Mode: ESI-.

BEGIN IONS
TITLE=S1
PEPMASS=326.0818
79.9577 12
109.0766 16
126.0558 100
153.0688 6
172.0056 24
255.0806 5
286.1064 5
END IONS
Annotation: Tentative formulas, best first: C13H16N3O5S- (93% of fragment height). RT 2.0 min. CE 30.

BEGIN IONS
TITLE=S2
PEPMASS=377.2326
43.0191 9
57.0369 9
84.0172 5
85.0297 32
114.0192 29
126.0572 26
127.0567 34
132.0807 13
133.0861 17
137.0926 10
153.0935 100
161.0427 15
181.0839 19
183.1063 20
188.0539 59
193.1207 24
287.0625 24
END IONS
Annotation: Ion formula probably C22H33O5-. A better scan would help confirm this. Some main peaks are unassigned, so the spectrum may be mixed. RT 2.1 min. CE 30.

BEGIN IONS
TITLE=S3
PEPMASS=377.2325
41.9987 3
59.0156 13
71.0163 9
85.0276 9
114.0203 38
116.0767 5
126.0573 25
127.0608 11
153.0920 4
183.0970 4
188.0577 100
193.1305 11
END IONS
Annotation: Ion formula probably C22H33O5-. Some main peaks are unassigned, so the spectrum may be mixed. RT 2.0 min. CE 30.

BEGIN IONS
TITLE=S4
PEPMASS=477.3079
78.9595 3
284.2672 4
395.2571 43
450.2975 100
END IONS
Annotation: Tentative formulas, best first: C25H41N4O5- (92% of fragment height). Losses from the precursor: HCN to 450.2975. RT 2.0 min. CE 30.

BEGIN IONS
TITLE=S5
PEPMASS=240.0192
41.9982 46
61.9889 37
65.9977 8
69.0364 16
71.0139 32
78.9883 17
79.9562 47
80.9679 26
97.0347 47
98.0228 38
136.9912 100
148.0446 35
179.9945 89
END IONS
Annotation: Low-mass fragments fit 71.0139 C3H3O2-, 69.0364 C4H5O-. RT 2.0 min. CE 30.

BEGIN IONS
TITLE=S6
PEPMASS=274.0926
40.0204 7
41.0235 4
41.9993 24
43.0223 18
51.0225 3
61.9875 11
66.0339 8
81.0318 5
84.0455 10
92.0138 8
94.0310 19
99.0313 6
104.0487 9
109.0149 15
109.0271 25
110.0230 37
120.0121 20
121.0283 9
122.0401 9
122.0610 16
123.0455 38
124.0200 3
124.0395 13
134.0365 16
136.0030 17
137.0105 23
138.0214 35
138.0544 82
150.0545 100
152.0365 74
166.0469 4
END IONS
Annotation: Tentative formulas, best first: C11H16NO7- (84% of fragment height). Assuming C11H16NO7-: main product ions: 152.0365 C7H6NO3-, 150.0545 C8H8NO2-, 138.0544 C7H8NO2-, 138.0214 C6H4NO3-, 137.0105 C3H5O6-, 124.0395 C6H6NO2-, 123.0455 C7H7O2-, 122.0610 C7H8NO-, 121.0283 C7H5O2-, 110.0230 C5H4NO2-, 109.0149 C2H5O5-, 104.0487 C7H6N-, 94.0310 C5H4NO-, 84.0455 C4H6NO-, 66.0339 C4H4N-, 41.9993 CNO-, 40.0204 C2H2N-. Losses from the precursor: C6H12O6 to 94.0310. RT 2.0 min. CE 30.

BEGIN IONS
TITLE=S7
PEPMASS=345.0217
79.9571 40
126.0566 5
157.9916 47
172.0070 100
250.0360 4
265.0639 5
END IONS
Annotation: Possibly a dimer of the ion at 172.0070. Tentative formulas, best first: C12H13N2O6S2- (97% of fragment height). RT 2.0 min. CE 30.

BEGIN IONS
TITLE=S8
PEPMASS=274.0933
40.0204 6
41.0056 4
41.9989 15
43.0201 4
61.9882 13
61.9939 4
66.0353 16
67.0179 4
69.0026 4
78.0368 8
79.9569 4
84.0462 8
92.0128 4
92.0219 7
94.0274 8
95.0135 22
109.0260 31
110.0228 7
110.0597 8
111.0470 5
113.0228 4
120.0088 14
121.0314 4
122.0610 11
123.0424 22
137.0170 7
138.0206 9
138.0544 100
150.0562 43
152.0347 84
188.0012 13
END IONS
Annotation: Low-mass fragments fit 84.0462 C4H6NO-, 66.0353 C4H4N-, 40.0204 C2H2N-. RT 2.1 min. CE 30.

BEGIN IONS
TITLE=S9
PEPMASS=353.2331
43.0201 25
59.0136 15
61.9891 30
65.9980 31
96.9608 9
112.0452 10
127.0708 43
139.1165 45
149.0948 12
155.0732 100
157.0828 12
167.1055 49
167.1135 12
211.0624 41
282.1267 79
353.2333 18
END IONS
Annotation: Ion formula probably C20H33O5-. A better scan would help confirm this. Some main peaks are unassigned, so the spectrum may be mixed. RT 2.0 min. CE 30.

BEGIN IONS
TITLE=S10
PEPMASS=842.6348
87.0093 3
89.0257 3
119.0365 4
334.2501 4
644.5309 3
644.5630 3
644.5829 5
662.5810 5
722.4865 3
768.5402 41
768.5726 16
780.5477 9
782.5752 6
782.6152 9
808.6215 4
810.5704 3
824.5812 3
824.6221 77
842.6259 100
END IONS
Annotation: Ion formula probably C47H88NO11-. A better scan would help confirm this. RT 2.0 min. CE 30.
Peak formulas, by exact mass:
- 119.0365 C4H7O4-
- 662.5810 C45H76NO2-
- 782.5752 C44H80NO10- (C3H8O lost)
- 782.6152 C45H84NO9- (C2H4O2 lost)
- 824.6221 C47H86NO10- (H2O lost)
- 842.6259 C47H88NO11- (precursor)

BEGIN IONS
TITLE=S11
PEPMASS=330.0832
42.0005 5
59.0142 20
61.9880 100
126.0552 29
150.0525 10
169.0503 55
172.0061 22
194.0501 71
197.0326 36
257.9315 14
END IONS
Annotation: Tentative formulas, best first: C14H20NO4S2- (89% of fragment height). Low-mass fragments fit 59.0142 C2H3O2-. RT 2.0 min. CE 30.

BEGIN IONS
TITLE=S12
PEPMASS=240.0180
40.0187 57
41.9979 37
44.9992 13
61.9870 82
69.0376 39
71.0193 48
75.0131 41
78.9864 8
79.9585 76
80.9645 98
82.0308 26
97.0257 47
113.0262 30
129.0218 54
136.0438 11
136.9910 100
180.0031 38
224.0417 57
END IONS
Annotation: Tentative formulas, best first: C6H10NO7S- (66% of fragment height). Low-mass fragments fit 113.0262 C5H5O3-, 82.0308 C4H4NO-, 40.0187 C2H2N-. Commonly read as 113.0262 (hexuronic acid or hexose fragment), though other structures fit. RT 2.0 min. CE 30.

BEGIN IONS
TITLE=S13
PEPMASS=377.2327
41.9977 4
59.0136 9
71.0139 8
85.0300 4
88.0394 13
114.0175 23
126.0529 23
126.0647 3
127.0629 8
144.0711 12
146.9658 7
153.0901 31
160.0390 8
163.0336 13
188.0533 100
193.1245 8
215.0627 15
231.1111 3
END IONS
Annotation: Ion formula probably C22H33O5-. Some main peaks are unassigned, so the spectrum may be mixed. RT 2.0 min. CE 30.

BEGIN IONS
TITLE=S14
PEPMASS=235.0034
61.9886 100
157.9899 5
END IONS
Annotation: Tentative formulas, best first: C6H7N2O6S- (86% of fragment height); C7H9ClN2O3P- (84% of fragment height). RT 2.1 min. CE 30.

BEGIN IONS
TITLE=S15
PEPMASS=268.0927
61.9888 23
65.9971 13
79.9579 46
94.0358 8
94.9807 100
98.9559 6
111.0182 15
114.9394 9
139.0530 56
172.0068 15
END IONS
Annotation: The ion is C11H14N3O5-. A better scan would help confirm this. Some main peaks are unassigned, so the spectrum may be mixed. The spectrum may be mixed. RT 2.0 min. CE 30.

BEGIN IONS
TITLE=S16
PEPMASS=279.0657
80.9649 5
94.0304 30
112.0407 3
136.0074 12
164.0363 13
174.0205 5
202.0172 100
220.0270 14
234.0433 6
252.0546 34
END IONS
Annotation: Ion formula probably C9H15N2O6S-. RT 2.0 min. CE 30.
Peak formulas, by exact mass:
- 80.9649 HO3S-
- 94.0304 C5H4NO-
- 136.0074 C3H6NO3S-
- 164.0363 C8H6NO3-
- 202.0172 C7H8NO4S- (C2H7NO2 lost)
- 220.0270 C7H10NO5S- (C2H5NO lost)
- 234.0433 C8H12NO5S- (CH3NO lost)
- 252.0546 C8H14NO6S- (HCN lost)

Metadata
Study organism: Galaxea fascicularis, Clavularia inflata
Acquired on: ABI Sciex 6600 TripleTOF
This injection: treatment: control (27 °C); material: whole coral holobiont; time: 72 h; method: HILIC, negative mode; chromatography: HILIC; ACQUITY UPLC BEH Amide (100 x 2.1mm,1.7um)
Data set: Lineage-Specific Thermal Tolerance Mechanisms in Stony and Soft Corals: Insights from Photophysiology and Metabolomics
